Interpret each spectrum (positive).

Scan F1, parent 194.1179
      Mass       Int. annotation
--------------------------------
   58.0656         15 C3H8N+ (C8H8O2 lost)
   70.0654         10 C4H8N+ (C7H8O2 lost)
   86.0965          5 C5H12N+ (C6H4O2 lost)
  112.0869          4
  135.0440         50 C8H7O2+ (C3H9N lost)
  136.0474          5
  145.0284          5
  153.0547         10
  177.0545          8
  194.1176        100 C11H16NO2+ (precursor)
-> Likely formula C11H15NO2 ([M+H]+, ion C11H16NO2+). Retention 0.9 min.

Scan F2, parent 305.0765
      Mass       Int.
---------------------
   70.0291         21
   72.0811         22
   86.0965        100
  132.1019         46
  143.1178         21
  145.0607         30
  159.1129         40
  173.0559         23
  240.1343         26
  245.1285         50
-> Ion formula probably C14H13N2O6+. This scan alone may not settle the call. Retention 0.9 min.

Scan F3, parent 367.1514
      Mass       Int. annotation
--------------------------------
   60.0449         63  C2H6NO+
   84.0809         45  C5H10N+
  110.0714         46
  116.0706         43 C5H10NO2+
  120.0807         81  C8H10N+
  144.0808        100 C10H10N+
  188.0706         91 C11H10NO2+ (C6H13NO5 lost)
  202.0838         53
  229.0973         63 C13H13N2O2+ (C4H10O5 lost)
  230.0812         41 C13H12NO3+ (C4H11NO4 lost)
-> Ion formula probably C17H23N2O7+. This scan alone may not settle the call. Retention 1.0 min.
Chance of each structure for C17H22N2O7 [M+H]+: Tryptophan 2-C-mannoside, NC(Cc1c(C2OC(CO)C(O)C(O)C2O)[nH]c2ccccc12)C(=O)O: 13% | O=C(O)C1Cc2c([nH]c3ccccc23)C(C(O)C(O)C(O)C(O)CO)N1: 5% | not listed: 82%

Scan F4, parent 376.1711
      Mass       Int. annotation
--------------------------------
   70.0654         32   C4H8N+
   84.0446         48  C4H6NO+
   84.0810         37  C5H10N+
   86.0965        100  C5H12N+
  102.0549         74 C4H8NO2+
  130.0497         30 C5H8NO3+
  132.1020         36 C6H14NO2+
  215.1391         44 C10H19N2O3+ (C5H7NO5 lost)
  217.0820         66 C8H13N2O5+ (C7H13NO3 lost)
  245.0766         60 C9H13N2O6+ (C6H13NO2 lost)
-> [M+H]+ of C15H25N3O8; a weak lead is Asp-Glu-Leu, CC(C)CC(NC(=O)C(CCC(=O)O)NC(=O)C(N)CC(=O)O)C(=O)O or something close to it. Retention 1.0 min.
Chance of each structure for C15H25N3O8 [M+H]+: Asp-Glu-Ile, CCC(C)C(NC(=O)C(CCC(=O)O)NC(=O)C(N)CC(=O)O)C(=O)O: 9% | Asp-Glu-Leu, CC(C)CC(NC(=O)C(CCC(=O)O)NC(=O)C(N)CC(=O)O)C(=O)O: 8% | not listed: 83%

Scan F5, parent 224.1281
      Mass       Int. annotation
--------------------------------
   86.0965         11 C5H12N+ (C7H6O3 lost)
   93.0699         31 C7H9+ (C5H9NO3 lost)
  120.0808        100 C8H10N+ (C4H8O3 lost)
  121.0649         22 C8H9O+ (C4H9NO2 lost)
  161.1073         25
  165.0548         45 C9H9O3+ (C3H9N lost)
  166.0863         58 C9H12NO2+ (C3H6O lost)
  177.1025         21
  207.1132         71
  224.1284         98 C12H18NO3+ (precursor)
-> Composition C12H18NO3+; not identified further. This scan alone may not settle the call. Retention 1.0 min.

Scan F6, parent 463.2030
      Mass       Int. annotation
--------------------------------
   70.0654         18   C4H8N+
   72.0811         22  C4H10N+
   84.0446         15  C4H6NO+
   84.0812         12  C5H10N+
   86.0966        100  C5H12N+
  116.0706         13 C5H10NO2+
  120.0808         12  C8H10N+
  215.1394          7 C10H19N2O3+
  231.0607         14 C8H11N2O6+
  263.1747         13 C15H23N2O2+
-> Ion formula probably C18H31N4O10+. Retention 1.0 min.

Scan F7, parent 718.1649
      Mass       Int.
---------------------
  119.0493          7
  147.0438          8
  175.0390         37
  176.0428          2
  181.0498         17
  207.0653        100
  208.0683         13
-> Formula: undetermined. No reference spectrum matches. Retention 1.1 min.

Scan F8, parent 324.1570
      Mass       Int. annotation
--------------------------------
   70.0655        100   C4H8N+
   84.0808         42  C5H10N+
   86.0966         42  C5H12N+
  116.0707         93 C5H10NO2+
  120.0806         62  C8H10N+
  131.0815         32 C5H11N2O2+ (C10H11NO3 lost)
  162.0549         40 C9H8NO2+ (C6H14N2O3 lost)
  166.0862         36 C9H12NO2+ (C6H10N2O3 lost)
  181.0971         50 C9H13N2O2+ (C6H9NO3 lost)
  209.0921         31 C10H13N2O3+ (C5H9NO2 lost)
-> Likely formula C15H21N3O5 ([M+H]+, ion C15H22N3O5+). This scan alone may not settle the call. Retention 1.2 min.

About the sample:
Source: Mus musculus
Mass spectrometer: Q Exactive
Preparation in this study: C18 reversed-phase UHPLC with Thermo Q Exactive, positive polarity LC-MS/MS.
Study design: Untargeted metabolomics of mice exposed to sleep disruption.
Strain: C57BL/6N
Treatment: sleep disruption (group not specified)
Method: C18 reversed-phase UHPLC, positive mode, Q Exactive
Dataset: ONR MouseStudy
Accession: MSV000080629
